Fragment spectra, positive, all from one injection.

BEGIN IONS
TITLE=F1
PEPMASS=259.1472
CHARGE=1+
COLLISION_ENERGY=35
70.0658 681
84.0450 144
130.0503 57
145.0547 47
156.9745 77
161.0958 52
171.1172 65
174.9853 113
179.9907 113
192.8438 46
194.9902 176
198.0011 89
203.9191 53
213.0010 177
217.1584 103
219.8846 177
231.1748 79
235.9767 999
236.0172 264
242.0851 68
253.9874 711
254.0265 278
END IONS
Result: Small ions: 171.1172 C13H15+, 84.0450 C4H6NO+. No confident formula. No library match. Retention time: 567 s.

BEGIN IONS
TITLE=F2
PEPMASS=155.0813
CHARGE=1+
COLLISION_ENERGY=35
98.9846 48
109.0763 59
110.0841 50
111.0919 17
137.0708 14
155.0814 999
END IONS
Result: Likely formula C7H10N2O2 ([M+H]+, ion C7H11N2O2+). Estimated probability 0.76. Retention time: 568 s.
Candidates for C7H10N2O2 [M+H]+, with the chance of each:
- 0.10 2-(3,5-dimethylimidazol-4-yl)acetic acid, Cc1ncn(C)c1CC(=O)O
- 0.90 none of these
Peak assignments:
- 109.0763 C6H9N2+ (CH2O2 lost)
- 111.0919 C6H11N2+ (CO2 lost)
- 137.0708 C7H9N2O+ (H2O lost)
- 155.0814 precursor

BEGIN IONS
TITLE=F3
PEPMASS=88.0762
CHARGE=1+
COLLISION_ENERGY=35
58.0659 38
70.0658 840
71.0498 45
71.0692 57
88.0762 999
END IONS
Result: Likely formula C4H9NO ([M+H]+, ion C4H10NO+). Estimated probability 0.84. Retention time: 570 s.
Candidates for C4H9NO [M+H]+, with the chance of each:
- 0.06 3-aminobut-3-en-2-ol, C=C(N)C(C)O
- 0.04 1-aminobut-3-en-1-ol, C=CCC(N)O
- 0.04 2-methylazetidin-2-ol, CC1(O)CCN1
- 0.86 none of these
Peak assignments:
- 58.0659 C3H8N+ (CH2O lost)
- 70.0658 C4H8N+ (H2O lost)
- 71.0498 C4H7O+ (NH3 lost)
- 88.0762 precursor

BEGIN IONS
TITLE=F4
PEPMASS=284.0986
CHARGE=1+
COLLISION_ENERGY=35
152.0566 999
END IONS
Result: Tentatively Guanosine, Nc1nc2c(ncn2C2OC(CO)C(O)C2O)c(=O)[nH]1 or a related isomer (C10H13N5O5, [M+H]+). Estimated probability 0.60. Retention time: 571 s.
Candidates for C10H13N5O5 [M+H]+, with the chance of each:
- 0.16 Guanosine, Nc1nc2c(ncn2C2OC(CO)C(O)C2O)c(=O)[nH]1
- 0.84 none of these
Peak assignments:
- 152.0566 C5H6N5O+

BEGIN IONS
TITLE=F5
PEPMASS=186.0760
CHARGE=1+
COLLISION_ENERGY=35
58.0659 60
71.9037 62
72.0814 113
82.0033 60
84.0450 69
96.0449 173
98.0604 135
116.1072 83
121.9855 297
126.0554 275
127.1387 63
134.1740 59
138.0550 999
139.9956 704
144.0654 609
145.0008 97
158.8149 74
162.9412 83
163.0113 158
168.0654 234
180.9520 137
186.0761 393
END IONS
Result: Tentatively N-acetylglucosamine, CC(=O)NC1C(O)OC(CO)C(O)C1O or a related isomer (C8H15NO6, [M+H-2H2O]+). Estimated probability 0.58. The spectrum may be mixed. Retention time: 573 s.
Candidates, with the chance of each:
- 0.50 N-acetylglucosamine, CC(=O)NC1C(O)OC(CO)C(O)C1O as [M+H-2H2O]+
- 0.13 CC(=O)NC1=CC(O)C(CO)OC1O as [M+H-H2O]+
- 0.11 CC(=O)NC1C2OCC(O2)C(O)C1O as [M+H-H2O]+
- 0.06 2-Acetamidoglucal, CC(=O)NC1=COC(CO)C(O)C1O as [M+H-H2O]+
- 0.20 none of these
Peak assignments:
- 58.0659 C3H8N+
- 72.0814 C4H10N+
- 84.0450 C4H6NO+
- 96.0449 C5H6NO+ (C3H6O3 lost)
- 98.0604 C5H8NO+ (C3H4O3 lost)
- 126.0554 C6H8NO2+ (C2H4O2 lost)
- 138.0550 C7H8NO2+ (CH4O2 lost)
- 144.0654 C6H10NO3+ (C2H2O lost)
- 168.0654 C8H10NO3+ (H2O lost)
- 186.0761 precursor

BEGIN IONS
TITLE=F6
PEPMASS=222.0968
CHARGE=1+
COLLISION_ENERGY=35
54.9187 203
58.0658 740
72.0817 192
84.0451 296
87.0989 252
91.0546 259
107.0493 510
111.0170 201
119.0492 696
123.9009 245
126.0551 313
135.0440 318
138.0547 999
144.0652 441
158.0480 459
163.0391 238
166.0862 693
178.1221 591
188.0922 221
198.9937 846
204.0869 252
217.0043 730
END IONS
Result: Tentatively N-acetylglucosamine, CC(=O)NC1C(O)OC(CO)C(O)C1O or a related isomer (C8H15NO6, [M+H]+). Retention time: 575 s.

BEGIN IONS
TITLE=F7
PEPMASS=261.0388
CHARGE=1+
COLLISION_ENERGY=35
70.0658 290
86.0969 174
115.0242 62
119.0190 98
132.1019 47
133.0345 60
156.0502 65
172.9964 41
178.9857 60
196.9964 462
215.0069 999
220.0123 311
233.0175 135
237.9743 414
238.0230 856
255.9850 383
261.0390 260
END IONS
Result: Small ions: 70.0658 C4H8N+. No confident formula. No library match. Retention time: 576 s.

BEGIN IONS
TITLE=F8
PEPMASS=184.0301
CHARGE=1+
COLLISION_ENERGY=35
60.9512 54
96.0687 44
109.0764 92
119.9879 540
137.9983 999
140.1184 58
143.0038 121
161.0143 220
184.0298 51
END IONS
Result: No confident formula. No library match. Retention time: 577 s.

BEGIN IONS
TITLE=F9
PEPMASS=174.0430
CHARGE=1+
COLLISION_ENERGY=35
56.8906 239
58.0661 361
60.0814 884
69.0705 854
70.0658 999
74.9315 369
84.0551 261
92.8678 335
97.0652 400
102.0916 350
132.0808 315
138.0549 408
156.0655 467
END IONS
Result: Small ions: 97.0652 C6H9O+, 70.0658 C4H8N+, 69.0705 C5H9+. No confident formula. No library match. Retention time: 578 s.

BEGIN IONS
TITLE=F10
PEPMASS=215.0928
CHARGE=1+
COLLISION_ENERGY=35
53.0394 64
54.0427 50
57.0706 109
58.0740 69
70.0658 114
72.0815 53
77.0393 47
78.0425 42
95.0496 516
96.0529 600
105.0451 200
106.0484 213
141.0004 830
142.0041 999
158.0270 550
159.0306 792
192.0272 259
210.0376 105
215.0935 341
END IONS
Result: Mass differences fit C4H8 to 159.0306. Small ions: 105.0451 C6H5N2+, 95.0496 C6H7O+, 70.0658 C4H8N+. No confident formula. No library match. Retention time: 578 s.

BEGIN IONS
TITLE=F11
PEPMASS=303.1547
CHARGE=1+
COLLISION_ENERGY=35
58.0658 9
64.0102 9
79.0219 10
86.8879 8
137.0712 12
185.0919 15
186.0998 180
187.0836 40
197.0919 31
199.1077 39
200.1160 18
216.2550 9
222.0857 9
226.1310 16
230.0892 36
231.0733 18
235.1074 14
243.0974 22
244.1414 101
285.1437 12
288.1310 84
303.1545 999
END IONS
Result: Tentatively COC1=C(NCC(C)O)CC(O)(CO)CC1=NCC(=O)O or a related isomer (C13H22N2O6, [M+H]+). Likely class: Carboxylic acids and derivatives. Estimated probability 0.52. Retention time: 584 s.
Candidates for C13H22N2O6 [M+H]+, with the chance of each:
- 0.30 Palythinol, COC1=C(NC(C)CO)CC(O)(CO)CC1=NCC(=O)O
- 0.19 COC1=C(NCC(C)O)CC(O)(CO)CC1=NCC(=O)O
- 0.09 CN=C1CC(O)(CO)CC(NC(C(=O)O)C(C)O)=C1OC
- 0.42 none of these
Peak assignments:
- 58.0658 C3H8N+
- 137.0712 C7H9N2O+
- 185.0919 C8H13N2O3+
- 197.0919 C9H13N2O3+
- 199.1077 C9H15N2O3+
- 231.0733 C9H13NO6+•
- 235.1074 C12H15N2O3+ (CH8O3 lost)
- 243.0974 C10H15N2O5+ (C3H8O lost)
- 303.1545 precursor

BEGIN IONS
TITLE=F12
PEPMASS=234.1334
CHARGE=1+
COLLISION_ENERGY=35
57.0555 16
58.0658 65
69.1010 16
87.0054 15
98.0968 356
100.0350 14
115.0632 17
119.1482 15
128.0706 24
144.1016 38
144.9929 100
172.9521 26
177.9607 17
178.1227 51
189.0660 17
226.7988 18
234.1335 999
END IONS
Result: Best ion formula, uncertain: C10H20NO5+. Estimated probability 0.63. Retention time: 585 s.
Peak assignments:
- 58.0658 C3H8N+
- 98.0968 C6H12N+
- 128.0706 C6H10NO2+
- 144.1016 C7H14NO2+ (C3H6O3 lost)
- 234.1335 precursor

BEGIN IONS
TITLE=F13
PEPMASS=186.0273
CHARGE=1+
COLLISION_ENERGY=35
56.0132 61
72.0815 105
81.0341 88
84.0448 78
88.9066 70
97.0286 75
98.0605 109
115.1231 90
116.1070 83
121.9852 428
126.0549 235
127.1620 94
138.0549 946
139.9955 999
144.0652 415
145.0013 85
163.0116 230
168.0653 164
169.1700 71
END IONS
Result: Small ions: 81.0341 C5H5O+, 56.0132 C2H2NO+. No confident formula. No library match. The spectrum may be mixed. Retention time: 587 s.

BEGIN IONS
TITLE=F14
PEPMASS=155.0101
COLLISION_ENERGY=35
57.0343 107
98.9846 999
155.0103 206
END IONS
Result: The ion is C3H8O5P+. Estimated probability 1.00. Retention time: 587 s.
Candidates, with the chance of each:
- 0.30 Glycerol 3-phosphate, O=P(O)(O)OCC(O)CO as [M+H-H2O]+
- 0.04 glycerol 1,2-cyclic phosphate, O=P1(O)OCC(CO)O1 as [M+H]+
- 0.66 none of these
Peak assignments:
- 57.0343 C3H5O+ (H3PO4 lost)
- 98.9846 H4O4P+ (C3H4O lost)
- 155.0103 precursor

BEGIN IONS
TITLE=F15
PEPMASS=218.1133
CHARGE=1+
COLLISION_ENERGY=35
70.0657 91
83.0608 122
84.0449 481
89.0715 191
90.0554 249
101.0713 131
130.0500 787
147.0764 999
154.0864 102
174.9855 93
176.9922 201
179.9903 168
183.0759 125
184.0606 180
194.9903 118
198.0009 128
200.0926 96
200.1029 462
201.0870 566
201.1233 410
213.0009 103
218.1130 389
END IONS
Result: Tentatively Alanyl-l-glutamine, CC(N)C(=O)NC(CCC(N)=O)C(=O)O or a related isomer (C8H15N3O4, [M+H]+). Likely class: Carboxylic acids and derivatives. Estimated probability 0.55. Retention time: 589 s.
Candidates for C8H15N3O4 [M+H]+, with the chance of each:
- 0.55 Alanyl-l-glutamine, CC(N)C(=O)NC(CCC(N)=O)C(=O)O
- 0.45 none of these
Peak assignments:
- 70.0657 C4H8N+
- 83.0608 C4H7N2+
- 84.0449 C4H6NO+
- 89.0715 C3H9N2O+
- 90.0554 C3H8NO2+
- 101.0713 C4H9N2O+
- 130.0500 C5H8NO3+ (C3H8N2O lost)
- 147.0764 C5H11N2O3+ (C3H5NO lost)
- 183.0759 C8H11N2O3+ (H2O + NH3 lost)
- 200.1029 C8H14N3O3+ (H2O lost)
- 201.0870 C8H13N2O4+ (NH3 lost)
- 218.1130 precursor

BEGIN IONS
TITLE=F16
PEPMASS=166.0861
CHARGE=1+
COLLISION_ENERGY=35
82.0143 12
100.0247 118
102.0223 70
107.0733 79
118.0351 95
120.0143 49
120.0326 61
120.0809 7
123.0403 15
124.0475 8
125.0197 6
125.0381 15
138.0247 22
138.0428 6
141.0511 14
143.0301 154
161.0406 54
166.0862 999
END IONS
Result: Best ion formula, uncertain: C9H12NO2+. May be an in-source fragment. The spectrum may be mixed. Retention time: 601 s.

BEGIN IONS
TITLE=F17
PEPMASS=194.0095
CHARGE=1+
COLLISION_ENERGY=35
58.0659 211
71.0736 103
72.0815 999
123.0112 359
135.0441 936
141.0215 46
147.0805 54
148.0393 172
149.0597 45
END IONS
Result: No confident formula. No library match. Retention time: 603 s.

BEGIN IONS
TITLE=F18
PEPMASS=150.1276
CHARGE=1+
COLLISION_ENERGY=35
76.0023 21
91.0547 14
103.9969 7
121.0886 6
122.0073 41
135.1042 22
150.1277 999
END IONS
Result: The ion is C10H16N+. Retention time: 604 s.

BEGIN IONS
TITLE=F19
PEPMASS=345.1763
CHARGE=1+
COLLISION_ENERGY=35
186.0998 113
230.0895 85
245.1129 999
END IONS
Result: Best ion formula, uncertain: C14H25N4O6+. Estimated probability 0.51. Retention time: 609 s.
Peak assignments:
- 245.1129 C10H17N2O5+

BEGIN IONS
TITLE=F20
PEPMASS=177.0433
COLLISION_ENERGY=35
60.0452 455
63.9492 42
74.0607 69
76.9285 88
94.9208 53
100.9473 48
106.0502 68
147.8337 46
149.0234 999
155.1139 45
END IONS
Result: Small ions: 74.0607 C3H8NO+. No confident formula. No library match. Retention time: 611 s.

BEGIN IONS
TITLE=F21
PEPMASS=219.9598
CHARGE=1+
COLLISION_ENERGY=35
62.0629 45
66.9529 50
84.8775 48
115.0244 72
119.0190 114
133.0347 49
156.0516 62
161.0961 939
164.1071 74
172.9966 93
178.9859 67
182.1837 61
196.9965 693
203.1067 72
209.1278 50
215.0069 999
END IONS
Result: No confident formula. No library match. Retention time: 617 s.

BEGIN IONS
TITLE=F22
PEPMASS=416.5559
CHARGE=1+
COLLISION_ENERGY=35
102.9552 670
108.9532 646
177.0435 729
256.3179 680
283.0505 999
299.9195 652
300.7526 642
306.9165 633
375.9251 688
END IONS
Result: Reads as inorganic or metal-containing ion. Estimated probability 0.65. Retention time: 618 s.

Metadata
MS platform: Q Exactive
Sample metadata: time: 96 hours; latitude and longitude as deposited: 48.15 N, 123.01 W; dose: 90 nM; setting: Puget Sound seawater, 8 m depth, summer; material: marine particulate matter on filter; treatment: 13C7,15N-labelled homarine; method: HILIC positive mode DDA
Title: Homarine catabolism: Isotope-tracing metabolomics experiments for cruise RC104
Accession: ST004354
